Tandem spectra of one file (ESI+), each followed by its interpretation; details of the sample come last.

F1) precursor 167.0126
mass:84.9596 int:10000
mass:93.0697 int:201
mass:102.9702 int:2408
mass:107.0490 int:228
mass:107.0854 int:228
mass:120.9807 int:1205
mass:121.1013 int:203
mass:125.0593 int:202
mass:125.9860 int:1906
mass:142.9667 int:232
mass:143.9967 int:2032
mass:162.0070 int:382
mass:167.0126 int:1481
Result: Likely inorganic or metal-containing ion. Confidence 0.80. Elutes at 7.2 min.

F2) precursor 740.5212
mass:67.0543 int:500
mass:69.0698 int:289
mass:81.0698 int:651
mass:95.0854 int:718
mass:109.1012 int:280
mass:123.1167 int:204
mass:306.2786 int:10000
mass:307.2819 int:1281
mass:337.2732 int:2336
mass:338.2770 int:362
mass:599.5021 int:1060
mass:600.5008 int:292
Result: [M+H]+ of C41H74NO8P; a weak lead is LNAPE 18:2/N-18:2, CCCCCC=CCC=CCCCCCCCC(=O)NCCOP(=O)(O)OCC(O)COC(=O)CCCCCCCC=CCC=CCCCCC or something close to it. Class: Glycerophospholipids. Confidence 0.64. Elutes at 7.1 min.
Ranked candidates for C41H74NO8P [M+H]+: LNAPE 18:2/N-18:2, CCCCCC=CCC=CCCCCCCCC(=O)NCCOP(=O)(O)OCC(O)COC(=O)CCCCCCCC=CCC=CCCCCC (0.64) | other (0.36)
Assigned peaks: 67.0543 C5H7+ | 81.0698 C6H9+ | 95.0854 C7H11+ | 306.2786 C20H36NO+ | 337.2732 C21H37O3+ | 599.5021 C39H67O4+

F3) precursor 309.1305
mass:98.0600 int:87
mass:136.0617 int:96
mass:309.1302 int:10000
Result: Best ion formula, uncertain: C14H22NaO6+. This scan alone may not settle the call. Elutes at 7.4 min.

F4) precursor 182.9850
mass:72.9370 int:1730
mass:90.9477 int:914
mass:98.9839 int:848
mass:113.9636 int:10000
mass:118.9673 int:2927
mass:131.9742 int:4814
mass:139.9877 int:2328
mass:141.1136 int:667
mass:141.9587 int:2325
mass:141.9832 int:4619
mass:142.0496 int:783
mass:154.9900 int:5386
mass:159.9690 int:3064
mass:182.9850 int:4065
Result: Likely inorganic or metal-containing ion. Confidence 0.80. Elutes at 7.3 min.

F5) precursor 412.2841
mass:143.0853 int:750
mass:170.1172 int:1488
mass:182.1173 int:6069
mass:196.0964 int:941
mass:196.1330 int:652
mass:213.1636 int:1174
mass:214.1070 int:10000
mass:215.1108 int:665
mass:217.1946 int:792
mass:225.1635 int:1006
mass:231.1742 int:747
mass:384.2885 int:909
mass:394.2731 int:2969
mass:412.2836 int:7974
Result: The ion is C26H38NO3+. Class: Prenol lipids. Confidence 0.99. Elutes at 7.2 min.
Assigned peaks: 143.0853 C11H11+ | 170.1172 C9H16NO2+ | 182.1173 C10H16NO2+ | 196.0964 C10H14NO3+ | 196.1330 C11H18NO2+ | 213.1636 C16H21+ | 217.1946 C16H25+ | 225.1635 C17H21+ | 231.1742 C16H23O+ | 384.2885 C25H38NO2+ (loss of CO) | 394.2731 C26H36NO2+ (loss of H2O) | 412.2836 C26H38NO3+ precursor

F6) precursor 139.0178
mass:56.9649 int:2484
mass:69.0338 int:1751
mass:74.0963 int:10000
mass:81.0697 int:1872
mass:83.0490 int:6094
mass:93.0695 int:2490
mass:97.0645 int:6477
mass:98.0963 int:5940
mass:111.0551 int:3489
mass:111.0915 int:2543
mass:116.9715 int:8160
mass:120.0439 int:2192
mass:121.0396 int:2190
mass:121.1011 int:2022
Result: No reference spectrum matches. Formula: undetermined. Elutes at 7.1 min.

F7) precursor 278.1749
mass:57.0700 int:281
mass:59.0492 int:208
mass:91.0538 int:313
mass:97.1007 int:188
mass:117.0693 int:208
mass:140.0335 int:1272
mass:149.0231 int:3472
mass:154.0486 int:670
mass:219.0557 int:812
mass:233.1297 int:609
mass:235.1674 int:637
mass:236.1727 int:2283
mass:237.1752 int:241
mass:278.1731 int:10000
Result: Likely formula C16H23NO3 ([M+H]+, ion C16H24NO3+). Elutes at 7.4 min.

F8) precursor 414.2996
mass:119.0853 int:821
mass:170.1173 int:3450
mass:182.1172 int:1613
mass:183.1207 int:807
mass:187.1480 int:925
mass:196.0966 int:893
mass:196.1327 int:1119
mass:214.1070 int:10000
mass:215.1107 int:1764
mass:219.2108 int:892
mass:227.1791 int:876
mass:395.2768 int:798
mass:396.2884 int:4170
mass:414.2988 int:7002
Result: Likely formula C26H39NO3 ([M+H]+, ion C26H40NO3+). Elutes at 7.5 min.

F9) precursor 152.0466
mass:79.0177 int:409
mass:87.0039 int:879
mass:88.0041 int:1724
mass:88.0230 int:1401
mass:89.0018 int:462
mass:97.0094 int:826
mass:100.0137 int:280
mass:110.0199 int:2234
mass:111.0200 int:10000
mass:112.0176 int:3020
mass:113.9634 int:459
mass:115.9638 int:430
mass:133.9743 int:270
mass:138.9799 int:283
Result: Tentatively Caprolactam, OC1=NCCCCC1 (C6H11NO, [M+K]+). This ion alone may not settle the call. Confidence 0.50. Elutes at 7.1 min.
Assigned peaks: 111.0200 C4H8KO+ (loss of C2H3N)

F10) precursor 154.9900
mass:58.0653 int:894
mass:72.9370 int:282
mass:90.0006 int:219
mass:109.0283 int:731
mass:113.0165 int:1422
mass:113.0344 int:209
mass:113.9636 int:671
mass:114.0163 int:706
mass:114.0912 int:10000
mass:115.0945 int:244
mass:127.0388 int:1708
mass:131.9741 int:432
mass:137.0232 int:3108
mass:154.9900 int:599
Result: Reads as iron adduct ion (FeC4H7N2O+). This scan alone may not settle the call. Confidence 0.91. Elutes at 7.2 min.

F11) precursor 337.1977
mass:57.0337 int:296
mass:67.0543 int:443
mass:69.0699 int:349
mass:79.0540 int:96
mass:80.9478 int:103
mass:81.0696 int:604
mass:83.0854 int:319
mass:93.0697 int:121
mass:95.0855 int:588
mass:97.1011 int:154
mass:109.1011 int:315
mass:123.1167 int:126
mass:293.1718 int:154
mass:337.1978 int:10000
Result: Best ion formula, uncertain: C17H30NaO5+. This ion alone may not settle the call. Confidence 0.52. Elutes at 7.2 min.
Assigned peaks: 57.0337 C3H5O+ | 67.0543 C5H7+ | 69.0699 C5H9+ | 79.0540 C6H7+ | 81.0696 C6H9+ | 83.0854 C6H11+ | 93.0697 C7H9+ | 95.0855 C7H11+ | 97.1011 C7H13+ | 109.1011 C8H13+ | 123.1167 C9H15+ | 293.1718 C15H26NaO4+ (loss of C2H4O) | 337.1978 C17H30NaO5+ precursor

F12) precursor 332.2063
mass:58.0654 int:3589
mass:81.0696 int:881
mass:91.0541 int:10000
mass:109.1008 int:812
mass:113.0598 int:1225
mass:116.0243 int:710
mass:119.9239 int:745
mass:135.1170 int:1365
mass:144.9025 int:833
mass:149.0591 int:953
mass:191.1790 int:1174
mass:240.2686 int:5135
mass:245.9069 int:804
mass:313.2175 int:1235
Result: Best ion formula, uncertain: C16H30NO6+. This scan alone may not settle the call. Confidence 0.80. Elutes at 7.1 min.
Assigned peaks: 58.0654 C3H8N+ | 81.0696 C6H9+ | 91.0541 C7H7+ | 109.1008 C8H13+ | 113.0598 C6H9O2+ | 135.1170 C10H15+ | 149.0591 C9H9O2+ | 191.1790 C14H23+

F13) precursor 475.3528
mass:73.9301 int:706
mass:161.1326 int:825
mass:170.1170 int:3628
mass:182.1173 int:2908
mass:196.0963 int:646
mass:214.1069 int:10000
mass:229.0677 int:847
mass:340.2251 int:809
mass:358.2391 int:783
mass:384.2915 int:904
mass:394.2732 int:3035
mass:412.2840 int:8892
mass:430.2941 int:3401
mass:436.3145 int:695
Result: Best ion formula, uncertain: C28H47N2O4+. This scan alone may not settle the call. Confidence 0.69. Elutes at 7.4 min.
Assigned peaks: 161.1326 C12H17+ | 170.1170 C9H16NO2+ | 182.1173 C10H16NO2+ | 196.0963 C10H14NO3+ | 214.1069 C10H16NO4+ | 394.2732 C26H36NO2+ (loss of C2H11NO2) | 412.2840 C26H38NO3+ (loss of C2H9NO) | 430.2941 C26H40NO4+ (loss of C2H7N)

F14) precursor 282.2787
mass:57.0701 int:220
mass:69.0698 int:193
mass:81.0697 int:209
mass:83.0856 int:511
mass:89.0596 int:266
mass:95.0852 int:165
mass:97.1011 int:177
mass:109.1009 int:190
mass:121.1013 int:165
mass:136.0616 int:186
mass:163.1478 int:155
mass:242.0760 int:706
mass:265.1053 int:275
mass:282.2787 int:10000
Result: The ion is C18H36NO+. Elutes at 7.3 min.

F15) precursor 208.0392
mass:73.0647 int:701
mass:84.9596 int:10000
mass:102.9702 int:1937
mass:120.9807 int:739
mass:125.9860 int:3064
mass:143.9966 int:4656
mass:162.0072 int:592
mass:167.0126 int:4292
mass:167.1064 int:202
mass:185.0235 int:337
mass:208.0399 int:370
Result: Reads as calcium adduct ion (CaC7H10N3O2+). This scan alone may not settle the call. Confidence 0.79. Elutes at 7.4 min.

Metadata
Species: Alternaria
Mass spectrometer: Q Exactive
Material: fungal culture extract
Time: 3 weeks
Extract: ethyl acetate
Method: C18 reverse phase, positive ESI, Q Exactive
Title: Chemical and Genetic Fungal Diversity
Accession: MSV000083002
